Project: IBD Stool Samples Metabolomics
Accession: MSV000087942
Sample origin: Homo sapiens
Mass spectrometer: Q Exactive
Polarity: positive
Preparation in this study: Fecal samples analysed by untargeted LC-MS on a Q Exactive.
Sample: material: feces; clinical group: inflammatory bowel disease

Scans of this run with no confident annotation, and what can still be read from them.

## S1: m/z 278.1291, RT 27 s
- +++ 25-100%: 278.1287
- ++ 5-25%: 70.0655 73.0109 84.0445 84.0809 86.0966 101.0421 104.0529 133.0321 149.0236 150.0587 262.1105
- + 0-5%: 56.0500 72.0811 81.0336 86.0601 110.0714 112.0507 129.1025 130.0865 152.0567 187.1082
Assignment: Low-mass fragments fit 129.1025 C6H13N2O+, 112.0507 C4H6N3O+, 110.0714 C5H8N3+, 86.0966 C5H12N+, 86.0601 C4H8NO+, 84.0809 C5H10N+, 84.0445 C4H6NO+, 81.0336 C5H5O+, 72.0811 C4H10N+, 70.0655 C4H8N+, 56.0500 C3H6N+. Possible markers: 110.0714 (histidine immonium), 86.0966 (leucine or isoleucine immonium), 84.0809 (lysine or pipecolate immonium).

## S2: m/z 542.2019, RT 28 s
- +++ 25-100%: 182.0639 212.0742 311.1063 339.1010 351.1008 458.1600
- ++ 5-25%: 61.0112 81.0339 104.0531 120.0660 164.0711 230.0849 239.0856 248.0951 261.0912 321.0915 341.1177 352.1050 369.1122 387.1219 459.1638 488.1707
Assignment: Losses from the precursor: 3 H2O to 488.1707. Low-mass fragments fit 120.0660 C4H10NO3+, 81.0339 C5H5O+.

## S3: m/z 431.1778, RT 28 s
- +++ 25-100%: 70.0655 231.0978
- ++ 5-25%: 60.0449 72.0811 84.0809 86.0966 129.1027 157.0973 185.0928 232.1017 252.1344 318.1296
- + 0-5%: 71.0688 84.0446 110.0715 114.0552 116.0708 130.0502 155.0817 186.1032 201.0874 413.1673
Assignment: Formula candidates: C17H27N4O9+ (92% of fragment height). The first would be C17H26N4O9 as [M+H]+. Assuming C17H27N4O9+: main product ions: 413.1673 C17H25N4O8+, 318.1296 C12H20N3O7+, 252.1344 C12H18N3O3+, 231.0978 C9H15N2O5+, 201.0874 C8H13N2O4+, 185.0928 C8H13N2O3+, 157.0973 C7H13N2O2+, 129.1027 C6H13N2O+, 114.0552 C5H8NO2+, 86.0966 C5H12N+, 84.0809 C5H10N+, 72.0811 C4H10N+, 70.0655 C4H8N+, 60.0449 C2H6NO+.

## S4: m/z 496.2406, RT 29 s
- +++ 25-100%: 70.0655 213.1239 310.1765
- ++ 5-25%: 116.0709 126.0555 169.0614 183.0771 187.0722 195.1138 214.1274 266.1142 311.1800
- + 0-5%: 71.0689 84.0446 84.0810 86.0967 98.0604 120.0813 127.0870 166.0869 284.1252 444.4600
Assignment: Low-mass fragments fit 169.0614 C7H9N2O3+, 126.0555 C6H8NO2+, 116.0709 C5H10NO2+, 70.0655 C4H8N+. Possible markers: 70.0655 (proline immonium). Formula candidates: C22H34N5O8+ (92% of fragment height).

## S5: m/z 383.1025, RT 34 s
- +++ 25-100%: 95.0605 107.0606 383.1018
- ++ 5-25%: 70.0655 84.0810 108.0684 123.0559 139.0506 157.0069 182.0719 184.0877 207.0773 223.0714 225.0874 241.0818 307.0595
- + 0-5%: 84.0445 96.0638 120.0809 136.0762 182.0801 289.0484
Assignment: Tentative composition C15H19N4O6S+.
Peak formulas, by exact mass: 383.1018 = precursor; 241.0818 = C10H13N2O5+; 225.0874 = C10H13N2O4+; 223.0714 = C10H11N2O4+; 207.0773 = C10H11N2O3+; 184.0877 = C11H10N3+; 182.0719 = C11H8N3+; 157.0069 = C5H5N2O2S+; 139.0506 = C6H7N2O2+; 136.0762 = C8H10NO+; 123.0559 = C6H7N2O+; 120.0809 = C8H10N+; 107.0606 = C6H7N2+; 95.0605 = C5H7N2+; 84.0810 = C5H10N+; 84.0445 = C4H6NO+; 70.0655 = C4H8N+

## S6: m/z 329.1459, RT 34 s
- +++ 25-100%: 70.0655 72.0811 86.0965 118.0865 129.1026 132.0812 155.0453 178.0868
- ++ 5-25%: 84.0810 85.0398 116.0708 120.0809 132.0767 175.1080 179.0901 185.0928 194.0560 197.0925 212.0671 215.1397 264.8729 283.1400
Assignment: Likely formula C13H20N4O6 ([M+H]+, ion C13H21N4O6+).
Peak formulas, by exact mass: 283.1400 = C12H19N4O4+ loss of CH2O2; 215.1397 = C10H19N2O3+; 212.0671 = C8H10N3O4+; 197.0925 = C9H13N2O3+; 194.0560 = C8H8N3O3+; 185.0928 = C8H13N2O3+; 178.0868 = C10H12NO2+; 175.1080 = C7H15N2O3+; 155.0453 = C6H7N2O3+; 132.0812 = C9H10N+; 132.0767 = C4H10N3O2+; 129.1026 = C6H13N2O+; 120.0809 = C8H10N+; 118.0865 = C5H12NO2+; 116.0708 = C5H10NO2+; 86.0965 = C5H12N+; 85.0398 = C3H5N2O+; 84.0810 = C5H10N+; 72.0811 = C4H10N+; 70.0655 = C4H8N+

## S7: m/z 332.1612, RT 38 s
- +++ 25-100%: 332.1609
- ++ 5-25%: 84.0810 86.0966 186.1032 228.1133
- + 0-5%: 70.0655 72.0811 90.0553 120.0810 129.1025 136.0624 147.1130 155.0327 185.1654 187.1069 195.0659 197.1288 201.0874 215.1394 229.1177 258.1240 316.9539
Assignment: Losses from the precursor: C6H10O4 to 186.1032. Formula candidates: C17H22N3O4+ (82% of fragment height). The first would be C17H21N3O4 as [M+H]+. Assuming C17H22N3O4+: fragment formulas: 258.1240 C14H16N3O2+, 228.1133 C13H14N3O+, 201.0874 C8H13N2O4+, 197.1288 C10H17N2O2+, 195.0659 C10H11O4+, 186.1032 C11H12N3+, 147.1130 C6H15N2O2+, 129.1025 C6H13N2O+, 120.0810 C8H10N+, 90.0553 C3H8NO2+, 86.0966 C5H12N+, 84.0810 C5H10N+, 72.0811 C4H10N+, 70.0655 C4H8N+.

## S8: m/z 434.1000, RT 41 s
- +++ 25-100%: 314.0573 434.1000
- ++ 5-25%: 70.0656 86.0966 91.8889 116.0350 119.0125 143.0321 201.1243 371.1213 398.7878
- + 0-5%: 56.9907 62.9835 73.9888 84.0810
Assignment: Tentatively O=S(=O)(Nc1ccccn1)c1ccc(NC2OC(CO)C(O)C(O)C2O)cc1 (C17H21N3O7S, [M+Na]+). Likely class: Benzene and substituted derivatives. This ion alone may not settle the call.
Peak formulas, by exact mass: 434.1000 = precursor; 371.1213 = C17H20N2NaO6+ loss of HNOS; 314.0573 = C13H13N3NaO3S+; 201.1243 = C9H17N2O3+; 143.0321 = C4H8NaO4+; 116.0350 = C4H6NO3+; 86.0966 = C5H12N+; 84.0810 = C5H10N+; 70.0656 = C4H8N+; 62.9835 = C2NaO+
